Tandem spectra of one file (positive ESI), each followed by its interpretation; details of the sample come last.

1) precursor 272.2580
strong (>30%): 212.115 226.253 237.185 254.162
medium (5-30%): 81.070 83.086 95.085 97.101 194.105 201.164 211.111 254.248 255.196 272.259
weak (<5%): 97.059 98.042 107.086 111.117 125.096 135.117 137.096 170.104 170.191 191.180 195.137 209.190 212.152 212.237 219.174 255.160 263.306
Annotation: C16H34NO2+; most likely C16H33NO2 as [M+H]+. No structure assigned. Some main peaks are unassigned, so the spectrum may be mixed. RT = 292 s

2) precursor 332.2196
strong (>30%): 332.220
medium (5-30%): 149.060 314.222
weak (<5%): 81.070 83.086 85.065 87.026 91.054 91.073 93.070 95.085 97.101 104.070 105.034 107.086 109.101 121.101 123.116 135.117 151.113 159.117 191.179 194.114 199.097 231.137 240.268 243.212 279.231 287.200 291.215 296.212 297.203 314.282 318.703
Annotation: Tentatively the lipid FA 18:3;O2 amide (C18H31NO3, [M+Na]+). Another ion of the same compound would help confirm this. RT = 293 s.
Fragment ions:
- 332.220 C18H31NNaO3+ precursor
- 279.231 C18H31O2+ (NNaO lost)
- 191.179 C14H23+ (C4H8NNaO3 lost)
- 149.060 C9H9O2+ (C9H22NNaO lost)
- 135.117 C10H15+ (C8H16NNaO3 lost)
- 121.101 C9H13+
- 109.101 C8H13+
- 107.086 C8H11+
- 105.034 C7H5O+
- 104.070 C4H10NO2+
- 97.101 C7H13+
- 95.085 C7H11+
- 93.070 C7H9+
- 91.054 C7H7+
- 85.065 C5H9O+
- 81.070 C6H9+

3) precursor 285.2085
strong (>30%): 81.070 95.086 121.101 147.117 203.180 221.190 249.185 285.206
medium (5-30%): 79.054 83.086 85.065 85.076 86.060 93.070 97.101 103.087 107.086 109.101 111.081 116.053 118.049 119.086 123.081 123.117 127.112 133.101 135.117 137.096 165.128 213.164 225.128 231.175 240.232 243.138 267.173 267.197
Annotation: Mass differences fit H2O to 267.197. By mass alone: 135.117 C10H15+, 123.117 C9H15+, 121.101 C9H13+, 109.101 C8H13+, 107.086 C8H11+, 97.101 C7H13+, 95.086 C7H11+, 93.070 C7H9+, 85.076 C4H9N2+, 85.065 C5H9O+, 83.086 C6H11+, 81.070 C6H9+, 79.054 C6H7+. No formula scored well. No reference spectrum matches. RT = 294 s

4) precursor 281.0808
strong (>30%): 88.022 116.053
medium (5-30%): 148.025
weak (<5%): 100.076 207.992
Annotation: Likely S-(diethylcarbamothioylsulfanyl) N,N-diethylcarbamothioate, CCN(CC)C(=O)SSC(=S)N(CC)CC (C10H20N2OS3, [M+H]+). RT = 296 s.
Chance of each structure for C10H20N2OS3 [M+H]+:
- S-(diethylcarbamothioylsulfanyl) N,N-diethylcarbamothioate, CCN(CC)C(=O)SSC(=S)N(CC)CC (73%)
- other (27%)
Fragment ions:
- 148.025 C5H10NS2+ (*SC(=S)N(CC)CC)
- 116.053 C5H10NS+ (*C(=S)N(CC)CC)
- 88.022 C3H6NS+ (C7H15NOS2 lost)

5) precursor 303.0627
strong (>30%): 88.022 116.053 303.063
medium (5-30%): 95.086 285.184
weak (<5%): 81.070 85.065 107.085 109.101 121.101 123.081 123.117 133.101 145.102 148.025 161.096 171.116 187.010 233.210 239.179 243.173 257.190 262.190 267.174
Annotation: Tentatively S-(diethylcarbamothioylsulfanyl) N,N-diethylcarbamothioate, CCN(CC)C(=O)SSC(=S)N(CC)CC (C10H20N2OS3, [M+Na]+). Another ion of the same compound would help confirm this. RT = 296 s.
Fragment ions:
- 303.063 C10H20N2NaOS3+ precursor
- 116.053 C5H10NS+ (C5H10NNaOS2 lost)
- 95.086 C7H11+
- 88.022 C3H6NS+
- 85.065 C5H9O+

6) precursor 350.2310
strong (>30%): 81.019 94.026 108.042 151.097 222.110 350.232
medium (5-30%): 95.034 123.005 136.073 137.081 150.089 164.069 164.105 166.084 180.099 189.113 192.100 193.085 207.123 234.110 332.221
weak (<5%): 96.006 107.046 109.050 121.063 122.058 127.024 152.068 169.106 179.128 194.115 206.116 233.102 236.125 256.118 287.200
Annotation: C18H33NNaO4+; most likely C18H33NO4 as [M+Na]+. No structure assigned. RT = 296 s.
Fragment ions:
- 350.232 C18H33NNaO4+ precursor
- 332.221 C18H31NNaO3+ (H2O lost)
- 234.110 C11H17NNaO3+ (C7H16O lost)
- 222.110 C10H17NNaO3+ (C8H16O lost)
- 193.085 C9H14NaO3+ (C9H19NO lost)
- 192.100 C9H15NNaO2+ (C9H18O2 lost)
- 189.113 C9H17O4+ (C9H16NNa lost)
- 180.099 C8H15NNaO2+ (C10H18O2 lost)
- 166.084 C7H13NNaO2+ (C11H20O2 lost)
- 164.105 C8H15NNaO+ (C10H18O3 lost)
- 164.069 C7H11NNaO2+ (C11H22O2 lost)
- 151.097 C6H15O4+ (C12H18NNa lost)
- 150.089 C7H13NNaO+
- 137.081 C5H13O4+
- 136.073 C6H11NNaO+
- 123.005 C4H4NaO3+
- 109.050 C3H9O4+
- 108.042 C4H7NNaO+
- 95.034 C2H7O4+
- 94.026 C3H5NNaO+
- 81.019 CH5O4+

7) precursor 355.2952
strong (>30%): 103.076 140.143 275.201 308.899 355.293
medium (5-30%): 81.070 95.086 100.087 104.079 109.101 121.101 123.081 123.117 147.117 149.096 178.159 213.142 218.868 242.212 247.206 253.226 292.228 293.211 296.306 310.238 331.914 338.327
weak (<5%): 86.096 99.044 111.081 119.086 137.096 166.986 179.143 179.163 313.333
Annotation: C20H39N2O3+; most likely C20H38N2O3 as [M+H]+. No structure assigned. This scan alone may not settle the call. RT = 297 s.
Fragment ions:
- 355.293 C20H39N2O3+ precursor
- 310.238 C18H32NO3+ (C2H7N lost)
- 292.228 C18H30NO2+ (C2H9NO lost)
- 247.206 C17H27O+ (C3H12N2O2 lost)
- 242.212 C14H28NO2+ (C6H11NO lost)
- 179.143 C12H19O+ (C8H20N2O2 lost)
- 178.159 C12H20N+ (C8H19NO3 lost)
- 149.096 C10H13O+
- 147.117 C11H15+
- 140.143 C9H18N+
- 137.096 C9H13O+
- 123.117 C9H15+
- 123.081 C8H11O+
- 121.101 C9H13+
- 119.086 C9H11+
- 111.081 C7H11O+
- 109.101 C8H13+
- 103.076 C5H11O2+
- 99.044 C5H7O2+
- 95.086 C7H11+
- 86.096 C5H12N+
- 81.070 C6H9+

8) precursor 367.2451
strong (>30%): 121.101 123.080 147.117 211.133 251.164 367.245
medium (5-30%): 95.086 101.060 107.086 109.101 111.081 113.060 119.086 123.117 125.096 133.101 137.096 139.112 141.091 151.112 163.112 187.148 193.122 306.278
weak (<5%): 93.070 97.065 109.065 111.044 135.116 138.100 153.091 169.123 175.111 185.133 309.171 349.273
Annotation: Ion formula probably C19H36NaO5+. Another ion of the same compound would help confirm this. RT = 299 s.
Fragment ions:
- 367.245 C19H36NaO5+ precursor
- 211.133 C12H19O3+ (C7H17NaO2 lost)
- 193.122 C12H17O2+ (C7H19NaO3 lost)
- 187.148 C14H19+ (C5H17NaO5 lost)
- 185.133 C14H17+ (C5H19NaO5 lost)
- 175.111 C12H15O+ (C7H21NaO4 lost)
- 163.112 C11H15O+
- 151.112 C10H15O+
- 147.117 C11H15+
- 141.091 C8H13O2+
- 139.112 C9H15O+
- 137.096 C9H13O+
- 133.101 C10H13+
- 125.096 C8H13O+
- 123.117 C9H15+
- 123.080 C8H11O+
- 121.101 C9H13+
- 119.086 C9H11+
- 113.060 C6H9O2+
- 111.081 C7H11O+
- 111.044 C6H7O2+
- 109.101 C8H13+
- 109.065 C7H9O+
- 107.086 C8H11+
- 101.060 C5H9O2+
- 97.065 C6H9O+
- 95.086 C7H11+

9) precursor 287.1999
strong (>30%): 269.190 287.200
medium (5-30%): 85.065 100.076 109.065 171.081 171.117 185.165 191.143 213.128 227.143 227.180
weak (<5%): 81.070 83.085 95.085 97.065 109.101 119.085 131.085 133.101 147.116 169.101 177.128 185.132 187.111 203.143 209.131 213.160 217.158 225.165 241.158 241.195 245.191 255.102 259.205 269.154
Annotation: C19H27O2+; most likely C19H26O2 as [M+H]+. No structure assigned. RT = 299 s.
Chance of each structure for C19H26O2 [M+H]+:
- 19-Nor-4-hydroxyabieta-8,11,13-trien-7-one, CC(C)c1ccc2c(c1)C(=O)CC1C(C)(O)CCCC21C (15%)
- other (85%)
Fragment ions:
- 287.200 C19H27O2+ precursor
- 269.190 C19H25O+ (H2O lost)
- 259.205 C18H27O+ (CO lost)
- 245.191 C17H25O+ (C2H2O lost)
- 241.195 C18H25+ (CH2O2 lost)
- 241.158 C17H21O+ (C2H6O lost)
- 227.180 C17H23+ (C2H4O2 lost)
- 227.143 C16H19O+ (C3H8O lost)
- 225.165 C17H21+ (C2H6O2 lost)
- 213.128 C15H17O+ (C4H10O lost)
- 203.143 C14H19O+ (C5H8O lost)
- 191.143 C13H19O+ (C6H8O lost)
- 187.111 C13H15O+ (C6H12O lost)
- 185.132 C14H17+ (C5H10O2 lost)
- 177.128 C12H17O+ (C7H10O lost)
- 171.117 C13H15+ (C6H12O2 lost)
- 171.081 C12H11O+ (C7H16O lost)
- 169.101 C13H13+ (C6H14O2 lost)
- 147.116 C11H15+ (C8H12O2 lost)
- 133.101 C10H13+ (C9H14O2 lost)
- 131.085 C10H11+ (C9H16O2 lost)
- 119.085 C9H11+ (C10H16O2 lost)
- 109.101 C8H13+ (C11H14O2 lost)
- 109.065 C7H9O+ (C12H18O lost)
- 97.065 C6H9O+ (C13H18O lost)
- 95.085 C7H11+ (C12H16O2 lost)
- 85.065 C5H9O+
- 83.085 C6H11+
- 81.070 C6H9+

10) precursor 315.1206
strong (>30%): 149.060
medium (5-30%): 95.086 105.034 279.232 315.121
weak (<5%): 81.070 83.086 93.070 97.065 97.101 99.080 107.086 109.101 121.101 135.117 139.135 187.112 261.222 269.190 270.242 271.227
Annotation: By mass alone: 95.086 C7H11+. Ranked ion formulas (unconfirmed): C16H20NaO5+, score 0.13. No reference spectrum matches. RT = 300 s

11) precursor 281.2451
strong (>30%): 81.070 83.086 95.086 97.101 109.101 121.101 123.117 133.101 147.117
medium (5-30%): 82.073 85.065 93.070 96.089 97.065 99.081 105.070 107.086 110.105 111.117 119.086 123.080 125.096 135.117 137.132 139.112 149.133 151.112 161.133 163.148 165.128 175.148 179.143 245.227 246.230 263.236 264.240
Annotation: By mass alone: 81.070 C6H9+. No formula scored well. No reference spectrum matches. RT = 301 s

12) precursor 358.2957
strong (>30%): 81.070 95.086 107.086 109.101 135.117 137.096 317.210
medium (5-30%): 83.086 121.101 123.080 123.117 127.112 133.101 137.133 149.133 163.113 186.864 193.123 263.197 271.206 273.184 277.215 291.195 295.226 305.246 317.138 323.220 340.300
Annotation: Ion formula probably C20H40NO4+. This spectrum alone may not be enough to confirm it. RT = 302 s.
Fragment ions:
- 305.246 C20H33O2+ (2 H2O + NH3 lost)
- 295.226 C18H31O3+ (C2H9NO lost)
- 277.215 C18H29O2+ (C2H11NO2 lost)
- 193.123 C12H17O2+ (C8H23NO2 lost)
- 163.113 C11H15O+ (C9H25NO3 lost)
- 149.133 C11H17+
- 137.133 C10H17+
- 137.096 C9H13O+
- 135.117 C10H15+
- 133.101 C10H13+
- 127.112 C8H15O+
- 123.117 C9H15+
- 123.080 C8H11O+
- 121.101 C9H13+
- 109.101 C8H13+
- 107.086 C8H11+
- 95.086 C7H11+
- 83.086 C6H11+
- 81.070 C6H9+

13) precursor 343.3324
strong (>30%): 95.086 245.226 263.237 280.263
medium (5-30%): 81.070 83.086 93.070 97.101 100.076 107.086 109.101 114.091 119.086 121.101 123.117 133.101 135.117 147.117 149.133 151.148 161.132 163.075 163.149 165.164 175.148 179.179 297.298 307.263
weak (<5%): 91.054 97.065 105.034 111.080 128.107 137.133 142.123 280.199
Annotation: By mass alone: 165.164 C12H21+, 151.148 C11H19+, 135.117 C10H15+, 133.101 C10H13+, 123.117 C9H15+, 121.101 C9H13+, 119.086 C9H11+, 109.101 C8H13+, 107.086 C8H11+, 100.076 C5H10NO+, 97.101 C7H13+, 95.086 C7H11+, 93.070 C7H9+, 83.086 C6H11+, 81.070 C6H9+. Ranked ion formulas (unconfirmed): C20H43N2O2+, score 0.17. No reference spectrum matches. RT = 303 s

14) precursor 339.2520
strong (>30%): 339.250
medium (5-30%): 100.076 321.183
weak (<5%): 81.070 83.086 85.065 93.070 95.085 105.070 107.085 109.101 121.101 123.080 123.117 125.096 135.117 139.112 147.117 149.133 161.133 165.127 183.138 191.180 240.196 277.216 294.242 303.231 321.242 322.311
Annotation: By mass alone: 123.117 C9H15+, 123.080 C8H11O+, 121.101 C9H13+, 109.101 C8H13+, 107.085 C8H11+, 100.076 C5H10NO+, 95.085 C7H11+, 81.070 C6H9+. No formula scored well. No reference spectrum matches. RT = 304 s

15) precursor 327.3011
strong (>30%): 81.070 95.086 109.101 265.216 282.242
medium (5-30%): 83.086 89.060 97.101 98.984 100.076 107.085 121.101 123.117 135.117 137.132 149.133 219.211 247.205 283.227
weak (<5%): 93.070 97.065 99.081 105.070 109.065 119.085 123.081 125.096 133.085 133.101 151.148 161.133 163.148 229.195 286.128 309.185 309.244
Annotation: Mass differences fit C2H7N to 282.242. By mass alone: 149.133 C11H17+, 137.132 C10H17+, 135.117 C10H15+, 123.117 C9H15+, 121.101 C9H13+, 109.101 C8H13+, 107.085 C8H11+, 100.076 C5H10NO+, 97.101 C7H13+, 95.086 C7H11+, 89.060 C4H9O2+, 83.086 C6H11+, 81.070 C6H9+. Ranked ion formulas (unconfirmed): C19H39N2O2+, score 0.17. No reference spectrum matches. RT = 305 s

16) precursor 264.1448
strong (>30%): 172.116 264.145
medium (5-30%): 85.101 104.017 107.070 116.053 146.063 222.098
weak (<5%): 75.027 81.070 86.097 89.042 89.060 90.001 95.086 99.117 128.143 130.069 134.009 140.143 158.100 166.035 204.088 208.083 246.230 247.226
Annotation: Mass differences fit C3H6 to 222.098. By mass alone: 107.070 C4H11O3+, 89.060 C4H9O2+, 85.101 C6H13+. Ranked ion formulas (unconfirmed): C12H26NOS2+, score 0.08. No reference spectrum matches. RT = 305 s

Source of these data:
Species: Amycolatopsis
Mass spectrometer: Q-Exactive
Preparation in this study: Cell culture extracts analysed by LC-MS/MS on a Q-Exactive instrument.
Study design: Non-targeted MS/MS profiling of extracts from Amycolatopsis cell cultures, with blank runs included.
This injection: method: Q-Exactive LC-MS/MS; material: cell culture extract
Project: Amycolatopsis Extracts
MassIVE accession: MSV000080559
